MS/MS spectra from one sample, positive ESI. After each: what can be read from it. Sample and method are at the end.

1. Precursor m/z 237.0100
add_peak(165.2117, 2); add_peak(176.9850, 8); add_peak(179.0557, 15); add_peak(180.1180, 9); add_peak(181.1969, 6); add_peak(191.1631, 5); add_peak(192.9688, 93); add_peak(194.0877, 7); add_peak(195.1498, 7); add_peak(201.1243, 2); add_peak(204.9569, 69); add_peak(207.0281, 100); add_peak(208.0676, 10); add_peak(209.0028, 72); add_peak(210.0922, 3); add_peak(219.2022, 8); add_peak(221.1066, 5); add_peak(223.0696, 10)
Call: Likely metal adduct ion. Retention 703 s.

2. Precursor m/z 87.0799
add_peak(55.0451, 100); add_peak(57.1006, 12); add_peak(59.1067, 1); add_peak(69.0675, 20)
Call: Composition C5H11O+; not identified further. This scan alone may not settle the call. Some main peaks are unassigned, so the spectrum may be mixed. Retention 707 s.

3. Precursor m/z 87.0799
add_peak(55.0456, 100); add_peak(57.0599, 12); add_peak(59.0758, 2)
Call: Composition C5H11O+; not identified further. This scan alone may not settle the call. Some main peaks are unassigned, so the spectrum may be mixed. Retention 712 s.

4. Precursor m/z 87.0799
add_peak(53.0027, 2); add_peak(55.0547, 100) (C4H7+); add_peak(57.1868, 17); add_peak(59.1698, 2); add_peak(69.0599, 18)
Call: Ion C5H11O+, likely [M+H]+ of C5H10O; structure open. Retention 713 s.
Candidates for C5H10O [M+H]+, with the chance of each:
- 2-methylbutanal, CCC(C)C=O (28%)
- Methyl isopropyl ketone, CC(=O)C(C)C (4%)
- 2-Pentanone, CCCC(C)=O (4%)
- other (64%)

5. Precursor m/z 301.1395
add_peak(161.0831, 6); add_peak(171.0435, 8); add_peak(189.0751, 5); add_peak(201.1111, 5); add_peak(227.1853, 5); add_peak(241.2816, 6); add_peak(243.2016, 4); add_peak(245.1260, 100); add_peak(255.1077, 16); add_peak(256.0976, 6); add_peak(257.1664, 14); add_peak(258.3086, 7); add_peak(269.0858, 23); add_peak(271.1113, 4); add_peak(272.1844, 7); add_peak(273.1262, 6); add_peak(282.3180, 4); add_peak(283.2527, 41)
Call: Ion formula probably C16H22NaO4+. This ion alone may not settle the call. Some main peaks are unassigned, so the spectrum may be mixed. Retention 715 s.

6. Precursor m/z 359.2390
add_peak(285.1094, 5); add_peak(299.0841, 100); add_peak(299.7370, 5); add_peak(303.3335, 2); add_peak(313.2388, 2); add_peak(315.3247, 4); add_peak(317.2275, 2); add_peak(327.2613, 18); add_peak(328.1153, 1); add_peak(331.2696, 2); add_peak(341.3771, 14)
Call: Likely siloxane background ion. This scan alone may not settle the call. Retention 715 s.

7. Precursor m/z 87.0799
add_peak(53.0892, 2); add_peak(55.0527, 100) (C4H7+); add_peak(57.0403, 12); add_peak(59.0831, 2); add_peak(69.1073, 16)
Call: Ion formula probably C5H11O+. Retention 718 s.
Candidates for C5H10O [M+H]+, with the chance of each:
- 2-methylbutanal, CCC(C)C=O (28%)
- other (72%)

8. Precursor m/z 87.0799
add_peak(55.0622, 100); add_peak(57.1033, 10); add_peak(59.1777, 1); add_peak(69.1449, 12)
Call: Composition C5H11O+; not identified further. This scan alone may not settle the call. Some main peaks are unassigned, so the spectrum may be mixed. Retention 721 s.

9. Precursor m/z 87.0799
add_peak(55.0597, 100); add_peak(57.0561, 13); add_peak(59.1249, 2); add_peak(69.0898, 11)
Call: Composition C5H11O+; not identified further. This scan alone may not settle the call. Some main peaks are unassigned, so the spectrum may be mixed. Retention 722 s.

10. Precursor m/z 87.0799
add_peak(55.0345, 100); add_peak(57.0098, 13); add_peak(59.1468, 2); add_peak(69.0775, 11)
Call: Ion formula probably C5H11O+. This scan alone may not settle the call. Some main peaks are unassigned, so the spectrum may be mixed. Retention 725 s.

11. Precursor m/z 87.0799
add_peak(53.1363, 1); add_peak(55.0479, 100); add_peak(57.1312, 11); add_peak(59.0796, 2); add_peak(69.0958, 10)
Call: Ion formula probably C5H11O+. This scan alone may not settle the call. Some main peaks are unassigned, so the spectrum may be mixed. Retention 727 s.

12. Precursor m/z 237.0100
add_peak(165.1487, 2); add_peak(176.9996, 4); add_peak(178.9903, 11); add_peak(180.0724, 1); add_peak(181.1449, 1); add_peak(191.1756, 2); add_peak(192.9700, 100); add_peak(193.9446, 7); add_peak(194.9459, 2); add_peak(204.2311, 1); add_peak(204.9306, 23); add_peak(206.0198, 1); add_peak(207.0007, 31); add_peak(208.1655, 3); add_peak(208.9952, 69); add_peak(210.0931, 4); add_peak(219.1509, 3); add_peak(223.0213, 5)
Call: Likely inorganic or metal-containing ion. This scan alone may not settle the call. Retention 747 s.

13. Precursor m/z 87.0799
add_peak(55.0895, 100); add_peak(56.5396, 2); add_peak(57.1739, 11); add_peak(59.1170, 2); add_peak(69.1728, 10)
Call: Ion formula probably C5H11O+. This scan alone may not settle the call. Some main peaks are unassigned, so the spectrum may be mixed. Retention 754 s.

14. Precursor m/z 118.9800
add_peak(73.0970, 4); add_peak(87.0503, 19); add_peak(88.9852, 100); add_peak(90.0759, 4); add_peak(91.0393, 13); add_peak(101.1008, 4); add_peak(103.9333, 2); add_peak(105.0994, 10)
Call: Likely inorganic or metal-containing ion. This scan alone may not settle the call. Retention 758 s.

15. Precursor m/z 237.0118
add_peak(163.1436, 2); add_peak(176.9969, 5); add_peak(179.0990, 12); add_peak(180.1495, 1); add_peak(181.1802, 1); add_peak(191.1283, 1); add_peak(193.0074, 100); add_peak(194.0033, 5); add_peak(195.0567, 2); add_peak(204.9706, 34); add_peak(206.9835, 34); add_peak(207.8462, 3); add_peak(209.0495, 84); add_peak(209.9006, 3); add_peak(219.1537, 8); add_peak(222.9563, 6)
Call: Likely inorganic or metal-containing ion. This scan alone may not settle the call. Retention 779 s.

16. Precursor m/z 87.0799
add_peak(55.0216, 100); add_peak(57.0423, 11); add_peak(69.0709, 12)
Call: Composition C5H11O+; not identified further. This scan alone may not settle the call. Some main peaks are unassigned, so the spectrum may be mixed. Retention 791 s.

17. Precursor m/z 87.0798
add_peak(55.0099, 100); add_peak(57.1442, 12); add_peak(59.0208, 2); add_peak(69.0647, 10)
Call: Ion formula probably C5H11O+. This scan alone may not settle the call. Some main peaks are unassigned, so the spectrum may be mixed. Retention 792 s.

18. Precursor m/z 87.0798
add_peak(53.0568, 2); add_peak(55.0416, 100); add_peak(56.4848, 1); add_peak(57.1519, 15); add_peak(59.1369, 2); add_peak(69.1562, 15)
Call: Ion formula probably C5H11O+. This scan alone may not settle the call. Some main peaks are unassigned, so the spectrum may be mixed. Retention 793 s.

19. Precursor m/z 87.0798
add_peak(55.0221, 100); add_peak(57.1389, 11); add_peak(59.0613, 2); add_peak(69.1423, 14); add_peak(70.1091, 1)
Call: Ion formula probably C5H11O+. Some main peaks are unassigned, so the spectrum may be mixed. Retention 794 s.

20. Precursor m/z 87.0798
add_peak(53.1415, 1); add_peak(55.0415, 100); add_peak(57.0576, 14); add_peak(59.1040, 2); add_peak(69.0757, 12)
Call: Composition C5H11O+; not identified further. This scan alone may not settle the call. Some main peaks are unassigned, so the spectrum may be mixed. Retention 797 s.

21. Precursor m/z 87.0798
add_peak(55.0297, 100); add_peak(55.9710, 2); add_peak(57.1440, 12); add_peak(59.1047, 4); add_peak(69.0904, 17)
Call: Composition C5H11O+; not identified further. This scan alone may not settle the call. Some main peaks are unassigned, so the spectrum may be mixed. Retention 798 s.

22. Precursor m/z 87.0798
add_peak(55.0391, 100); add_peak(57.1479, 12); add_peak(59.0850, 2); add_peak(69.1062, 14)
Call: Composition C5H11O+; not identified further. This scan alone may not settle the call. Some main peaks are unassigned, so the spectrum may be mixed. Retention 799 s.

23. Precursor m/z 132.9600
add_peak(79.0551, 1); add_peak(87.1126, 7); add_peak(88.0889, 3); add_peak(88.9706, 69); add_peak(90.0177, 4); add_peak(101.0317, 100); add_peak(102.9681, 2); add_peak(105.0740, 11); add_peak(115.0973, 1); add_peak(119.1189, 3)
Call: Likely inorganic or metal-containing ion. This scan alone may not settle the call. Retention 799 s.

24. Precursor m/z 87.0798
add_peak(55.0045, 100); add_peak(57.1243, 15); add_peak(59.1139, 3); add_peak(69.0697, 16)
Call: Composition C5H11O+; not identified further. This scan alone may not settle the call. Some main peaks are unassigned, so the spectrum may be mixed. Retention 800 s.

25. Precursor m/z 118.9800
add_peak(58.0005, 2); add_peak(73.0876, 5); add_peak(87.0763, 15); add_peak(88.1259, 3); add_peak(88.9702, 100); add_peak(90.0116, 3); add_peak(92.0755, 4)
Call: Likely inorganic or metal-containing ion. This scan alone may not settle the call. Retention 800 s.

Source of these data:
Source: Homo sapiens
Mass spectrometer: LTQ Orbitrap Velos (Thermo Scientific)
Preparation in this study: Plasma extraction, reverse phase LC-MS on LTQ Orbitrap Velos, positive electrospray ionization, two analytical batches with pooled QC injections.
Run details: material: maternal plasma
Dataset: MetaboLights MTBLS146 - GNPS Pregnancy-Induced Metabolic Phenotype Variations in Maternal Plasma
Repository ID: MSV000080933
